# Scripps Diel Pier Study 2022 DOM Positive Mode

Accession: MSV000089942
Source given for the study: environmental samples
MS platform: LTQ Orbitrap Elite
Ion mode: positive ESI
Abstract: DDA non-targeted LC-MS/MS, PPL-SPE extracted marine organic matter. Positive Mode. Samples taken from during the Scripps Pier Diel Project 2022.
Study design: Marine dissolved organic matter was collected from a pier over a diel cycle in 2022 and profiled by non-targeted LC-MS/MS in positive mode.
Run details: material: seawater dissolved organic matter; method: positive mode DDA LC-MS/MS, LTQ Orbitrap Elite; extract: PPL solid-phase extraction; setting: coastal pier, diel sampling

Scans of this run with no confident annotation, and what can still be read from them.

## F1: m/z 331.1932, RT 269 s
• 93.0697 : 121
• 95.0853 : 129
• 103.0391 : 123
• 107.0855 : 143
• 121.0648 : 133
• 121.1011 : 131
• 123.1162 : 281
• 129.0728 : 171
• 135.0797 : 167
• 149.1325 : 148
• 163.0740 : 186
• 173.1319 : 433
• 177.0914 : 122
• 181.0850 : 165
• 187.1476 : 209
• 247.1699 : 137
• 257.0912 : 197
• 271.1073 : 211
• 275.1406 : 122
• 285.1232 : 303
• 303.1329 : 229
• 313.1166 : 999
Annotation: Fragments with one fitting formula: 173.1319 C13H17+, 149.1325 C11H17+, 123.1162 C9H15+, 121.1011 C9H13+, 121.0648 C8H9O+, 107.0855 C8H11+, 103.0391 C4H7O3+, 95.0853 C7H11+, 93.0697 C7H9+.

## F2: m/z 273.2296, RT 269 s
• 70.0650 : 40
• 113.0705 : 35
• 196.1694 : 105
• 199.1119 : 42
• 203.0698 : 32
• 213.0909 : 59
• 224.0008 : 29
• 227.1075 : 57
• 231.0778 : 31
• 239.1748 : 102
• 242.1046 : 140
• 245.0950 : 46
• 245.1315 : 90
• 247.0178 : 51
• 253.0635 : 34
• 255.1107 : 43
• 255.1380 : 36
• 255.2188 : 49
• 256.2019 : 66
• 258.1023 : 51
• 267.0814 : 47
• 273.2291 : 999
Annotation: Best ion formula, uncertain: C13H29N4O2+. This scan alone may not settle the call.

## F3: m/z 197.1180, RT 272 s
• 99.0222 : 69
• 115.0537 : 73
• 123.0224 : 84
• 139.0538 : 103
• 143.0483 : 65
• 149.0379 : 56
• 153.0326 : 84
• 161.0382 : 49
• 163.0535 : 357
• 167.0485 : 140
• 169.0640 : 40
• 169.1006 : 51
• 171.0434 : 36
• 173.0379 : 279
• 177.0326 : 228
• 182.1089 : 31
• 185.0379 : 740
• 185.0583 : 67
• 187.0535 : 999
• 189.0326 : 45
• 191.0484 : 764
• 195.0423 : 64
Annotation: Fragments with one fitting formula: 169.1006 C13H13+.

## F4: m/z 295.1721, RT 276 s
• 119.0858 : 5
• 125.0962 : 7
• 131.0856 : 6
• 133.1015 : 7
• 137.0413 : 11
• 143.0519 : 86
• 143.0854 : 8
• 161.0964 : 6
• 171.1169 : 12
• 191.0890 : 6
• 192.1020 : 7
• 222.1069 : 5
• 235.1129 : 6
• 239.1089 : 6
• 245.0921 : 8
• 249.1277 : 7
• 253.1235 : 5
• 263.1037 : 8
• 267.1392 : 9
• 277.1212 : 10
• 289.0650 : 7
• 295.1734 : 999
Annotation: Candidate ion formulas, none certain: C17H27O2S+ (score 0.32, explains 47%). Mass differences fit C2H4 to 267.1392. Fragments with one fitting formula: 131.0856 C10H11+, 125.0962 C8H13O+.

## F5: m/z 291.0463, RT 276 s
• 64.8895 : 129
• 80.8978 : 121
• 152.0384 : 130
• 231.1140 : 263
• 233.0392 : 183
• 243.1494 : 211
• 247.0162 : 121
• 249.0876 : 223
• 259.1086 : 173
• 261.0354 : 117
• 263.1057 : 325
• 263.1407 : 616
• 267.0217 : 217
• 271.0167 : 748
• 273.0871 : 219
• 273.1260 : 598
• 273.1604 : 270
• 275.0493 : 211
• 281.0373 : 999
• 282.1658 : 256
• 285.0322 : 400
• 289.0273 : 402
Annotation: Likely metal adduct ion.

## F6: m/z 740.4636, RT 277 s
• 87.0435 : 183 C4H7O2+
• 89.0591 : 999 C4H9O2+
• 95.0486 : 22
• 107.0695 : 120 C4H11O3+
• 130.0857 : 38
• 131.0698 : 73 C6H11O3+
• 133.0853 : 861 C6H13O3+
• 151.0958 : 20
• 175.0959 : 30
• 177.1116 : 169 C8H17O4+
• 302.2044 : 21
Annotation: Likely HO-PEG16-OH, OCCOCCOCCOCCOCCOCCOCCOCCOCCOCCOCCOCCOCCOCCOCCOCCO (C32H66O17, [M+NH4]+). Likely class: Organooxygen compounds.
Structure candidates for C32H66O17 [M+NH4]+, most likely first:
  HO-PEG16-OH, OCCOCCOCCOCCOCCOCCOCCOCCOCCOCCOCCOCCOCCOCCOCCOCCO (83%)
  none of these (17%)

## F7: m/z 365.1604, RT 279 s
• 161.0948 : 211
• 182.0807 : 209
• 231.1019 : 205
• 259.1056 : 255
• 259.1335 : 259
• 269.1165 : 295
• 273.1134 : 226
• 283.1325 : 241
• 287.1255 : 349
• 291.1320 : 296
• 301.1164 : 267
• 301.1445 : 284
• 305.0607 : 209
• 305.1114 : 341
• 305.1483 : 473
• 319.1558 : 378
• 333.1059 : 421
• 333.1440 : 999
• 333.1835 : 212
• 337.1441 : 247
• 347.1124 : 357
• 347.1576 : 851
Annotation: Likely metal adduct ion.

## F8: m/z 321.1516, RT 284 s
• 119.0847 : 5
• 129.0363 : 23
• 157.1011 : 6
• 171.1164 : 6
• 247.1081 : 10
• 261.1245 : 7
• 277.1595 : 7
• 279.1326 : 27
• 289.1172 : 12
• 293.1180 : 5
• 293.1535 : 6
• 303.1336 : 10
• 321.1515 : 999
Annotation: Fragments with one fitting formula: 171.1164 C13H15+, 157.1011 C12H13+, 119.0847 C9H11+.

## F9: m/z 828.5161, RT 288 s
• 87.0435 : 264 C4H7O2+
• 89.0591 : 999 C4H9O2+
• 107.0698 : 73 C4H11O3+
• 117.0906 : 40 C6H13O2+
• 131.0693 : 84 C6H11O3+
• 133.0853 : 889 C6H13O3+
• 175.0966 : 42 C8H15O4+
• 177.1110 : 148 C8H17O4+
Annotation: Tentatively OCCOCCOCCOCCOCCOCCOCCOCCOCCOCCOCCOCCOCCOCCOCCOCCOCCOCCO (C36H74O19, [M+NH4]+).
Structure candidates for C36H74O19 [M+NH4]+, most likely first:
  OCCOCCOCCOCCOCCOCCOCCOCCOCCOCCOCCOCCOCCOCCOCCOCCOCCOCCO (69%)
  none of these (31%)

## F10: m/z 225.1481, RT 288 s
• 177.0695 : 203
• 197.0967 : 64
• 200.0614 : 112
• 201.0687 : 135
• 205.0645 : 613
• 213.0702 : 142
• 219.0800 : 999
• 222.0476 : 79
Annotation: Best ion formula, uncertain: C13H21O3+. The call may need more than this one scan.

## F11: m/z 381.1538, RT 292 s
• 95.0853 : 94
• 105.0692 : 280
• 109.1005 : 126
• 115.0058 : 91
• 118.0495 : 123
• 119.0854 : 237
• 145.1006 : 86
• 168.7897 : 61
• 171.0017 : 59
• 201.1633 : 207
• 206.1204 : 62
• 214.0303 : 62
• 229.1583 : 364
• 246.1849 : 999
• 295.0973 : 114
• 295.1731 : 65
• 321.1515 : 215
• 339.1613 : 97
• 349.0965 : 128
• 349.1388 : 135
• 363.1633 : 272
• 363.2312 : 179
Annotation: Best ion formula, uncertain: C19H25O8+. Another ion of the same compound would help confirm this.

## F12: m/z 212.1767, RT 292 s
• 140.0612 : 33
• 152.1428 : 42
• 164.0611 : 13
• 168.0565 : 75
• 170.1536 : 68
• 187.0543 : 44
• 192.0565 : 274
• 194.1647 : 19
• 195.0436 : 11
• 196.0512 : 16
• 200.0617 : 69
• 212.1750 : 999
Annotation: Fragments with one fitting formula: 170.1536 C10H20NO+, 152.1428 C10H18N+.

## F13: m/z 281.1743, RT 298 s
• 263.1632 : 104 C16H23O3+ (loss of H2O)
• 264.1664 : 17
• 264.2311 : 7
• 281.1737 : 999 C16H25O4+ (precursor)
Annotation: Ion C16H25O4+, likely [M+H]+ of C16H24O4; structure open.

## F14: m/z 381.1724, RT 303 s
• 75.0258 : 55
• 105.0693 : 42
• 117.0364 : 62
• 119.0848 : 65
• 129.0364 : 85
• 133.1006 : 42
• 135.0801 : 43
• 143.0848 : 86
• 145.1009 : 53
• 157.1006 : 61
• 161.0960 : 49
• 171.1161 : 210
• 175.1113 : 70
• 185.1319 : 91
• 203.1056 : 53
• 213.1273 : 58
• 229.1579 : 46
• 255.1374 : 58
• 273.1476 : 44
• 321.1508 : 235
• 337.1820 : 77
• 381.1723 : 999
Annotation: Candidate ion formulas, none certain: C20H29O5S+ (score 0.84, explains 100%). If C20H29O5S+: peaks explained: 337.1820 C19H29O3S+, 321.1508 C18H25O3S+, 273.1476 C17H21O3+, 255.1374 C17H19O2+, 229.1579 C16H21O+, 213.1273 C15H17O+, 203.1056 C13H15O2+, 185.1319 C14H17+, 175.1113 C12H15O+, 171.1161 C13H15+, 161.0960 C11H13O+, 157.1006 C12H13+, 145.1009 C11H13+, 143.0848 C11H11+, 135.0801 C9H11O+, 133.1006 C10H13+, 129.0364 C6H9OS+, 119.0848 C9H11+, 117.0364 C5H9OS+, 105.0693 C8H9+, 75.0258 C3H7S+. Mass differences fit CO2 to 337.1820, C2H4O2 to 321.1508.

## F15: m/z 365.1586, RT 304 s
• 83.0850 : 34
• 95.0853 : 95 C7H11+
• 102.0548 : 94
• 105.0693 : 327 C8H9+
• 109.1006 : 156 C8H13+
• 119.0850 : 256 C9H11+
• 129.9734 : 33
• 145.1008 : 34
• 201.1632 : 247 C15H21+
• 211.1481 : 90 C16H19+
• 229.1224 : 44 C15H17O2+
• 229.1578 : 474 C16H21O+
• 243.0642 : 34
• 246.1845 : 999
• 305.1514 : 55
• 319.1307 : 62
• 321.1294 : 58
• 321.1816 : 90
• 327.7763 : 36
• 333.1433 : 94
• 337.1474 : 36
• 347.1617 : 98
Annotation: Ion C19H25O7+, likely [M+H]+ of C19H24O7; structure open. This scan alone may not settle the call.
Structure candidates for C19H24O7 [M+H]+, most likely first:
  Nagilactone B, CC(C)c1oc(=O)cc2c1C(O)C1OC(=O)C3(C)CC(O)C(O)C2(C)C13 (16%)
  CC1=CC(=O)C(O)C2(C)C3C(O)C4OC(=O)C(C4C)C3(C)C(=O)CC12O (3%)
  none of these (81%)

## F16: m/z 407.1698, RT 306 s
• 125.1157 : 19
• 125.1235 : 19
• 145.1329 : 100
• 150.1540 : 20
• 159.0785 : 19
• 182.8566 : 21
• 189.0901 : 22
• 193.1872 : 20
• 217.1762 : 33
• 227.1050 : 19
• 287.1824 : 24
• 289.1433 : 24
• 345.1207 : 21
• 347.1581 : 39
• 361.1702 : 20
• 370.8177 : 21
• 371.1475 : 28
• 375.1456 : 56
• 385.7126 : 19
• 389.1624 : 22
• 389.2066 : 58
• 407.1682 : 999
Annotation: Mass differences fit 2 H2O to 371.1475, C6H12O6 to 227.1050. Fragments with one fitting formula: 145.1329 C7H17N2O+.

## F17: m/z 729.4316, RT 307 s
• 81.0467 : 24
• 124.1114 : 438 C8H14N+
• 135.0798 : 372 C9H11O+
• 150.1270 : 250 C10H16N+
• 162.1268 : 75 C11H16N+
• 163.1347 : 78
• 176.1434 : 36
• 216.1738 : 24
• 230.1892 : 84 C16H24N+
• 258.1629 : 21
• 258.1841 : 999 C17H24NO+
• 259.1878 : 21
• 276.1945 : 910 C17H26NO2+
• 277.1990 : 46
• 711.4161 : 66 C40H59N2O9+ (loss of H2O)
• 729.4302 : 521 C40H61N2O10+ (precursor)
Annotation: Best ion formula, uncertain: C40H61N2O10+.

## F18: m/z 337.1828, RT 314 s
• 61.0105 : 6
• 105.0693 : 10 C8H9+
• 117.0361 : 10 C5H9OS+
• 117.0692 : 7
• 119.0847 : 7
• 125.0955 : 14 C8H13O+
• 129.0362 : 24 C6H9OS+
• 137.0411 : 10 C8H9S+
• 143.0848 : 20 C11H11+
• 145.1006 : 18 C11H13+
• 151.0568 : 11 C9H11S+
• 159.1159 : 8
• 165.0724 : 7
• 171.1160 : 33 C13H15+
• 189.1265 : 9 C13H17O+
• 205.1043 : 6
• 211.1480 : 6
• 219.1185 : 5
• 245.1343 : 6
• 277.1610 : 66 C17H25OS+ (loss of C2H4O2)
• 295.1715 : 201 C17H27O2S+ (loss of C2H2O)
• 337.1821 : 999 C19H29O3S+ (precursor)
Annotation: Best ion formula, uncertain: C19H29O3S+.

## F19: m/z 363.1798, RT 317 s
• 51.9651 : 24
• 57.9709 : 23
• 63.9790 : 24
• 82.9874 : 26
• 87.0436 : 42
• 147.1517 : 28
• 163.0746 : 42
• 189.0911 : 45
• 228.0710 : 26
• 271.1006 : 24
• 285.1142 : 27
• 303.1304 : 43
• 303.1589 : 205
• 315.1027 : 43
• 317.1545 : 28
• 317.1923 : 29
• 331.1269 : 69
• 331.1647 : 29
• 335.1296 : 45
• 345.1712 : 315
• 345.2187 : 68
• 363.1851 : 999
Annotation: Mass differences fit C2H4O2 to 303.1589. Fragments with one fitting formula: 87.0436 C4H7O2+.

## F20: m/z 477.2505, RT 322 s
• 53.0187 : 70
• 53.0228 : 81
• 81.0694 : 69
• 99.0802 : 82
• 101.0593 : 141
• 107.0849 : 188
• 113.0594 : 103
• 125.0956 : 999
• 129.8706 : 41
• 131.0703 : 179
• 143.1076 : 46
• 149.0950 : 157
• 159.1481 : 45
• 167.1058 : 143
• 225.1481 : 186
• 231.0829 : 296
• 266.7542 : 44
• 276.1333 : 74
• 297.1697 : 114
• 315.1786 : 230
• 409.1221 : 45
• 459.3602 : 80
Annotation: Fragments with one fitting formula: 131.0703 C6H11O3+, 125.0956 C8H13O+, 113.0594 C6H9O2+, 107.0849 C8H11+, 101.0593 C5H9O2+, 99.0802 C6H11O+, 81.0694 C6H9+.

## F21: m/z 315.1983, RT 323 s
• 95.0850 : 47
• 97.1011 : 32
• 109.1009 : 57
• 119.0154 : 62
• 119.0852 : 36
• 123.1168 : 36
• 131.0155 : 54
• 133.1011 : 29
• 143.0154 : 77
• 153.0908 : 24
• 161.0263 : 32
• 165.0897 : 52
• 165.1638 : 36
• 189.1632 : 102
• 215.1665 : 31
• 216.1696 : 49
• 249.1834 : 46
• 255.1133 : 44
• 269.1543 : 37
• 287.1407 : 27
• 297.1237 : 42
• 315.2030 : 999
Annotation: Candidate ion formulas, none certain: C17H31O3S+ (score 0.35, explains 72%). Fragments with one fitting formula: 165.1638 C12H21+, 153.0908 C9H13O2+, 123.1168 C9H15+, 109.1009 C8H13+, 97.1011 C7H13+, 95.0850 C7H11+.

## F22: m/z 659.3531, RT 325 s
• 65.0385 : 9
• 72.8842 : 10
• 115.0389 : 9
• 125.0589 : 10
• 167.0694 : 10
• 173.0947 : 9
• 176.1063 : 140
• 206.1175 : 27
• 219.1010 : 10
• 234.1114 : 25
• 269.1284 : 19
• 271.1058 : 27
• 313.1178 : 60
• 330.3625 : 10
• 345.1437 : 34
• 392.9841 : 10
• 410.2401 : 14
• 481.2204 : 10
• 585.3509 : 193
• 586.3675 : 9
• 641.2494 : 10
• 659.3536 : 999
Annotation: Candidate ion formulas, none certain: C35H51N2O10+ (score 0.16, explains 87%). Mass differences fit C2H2O3 to 585.3509.
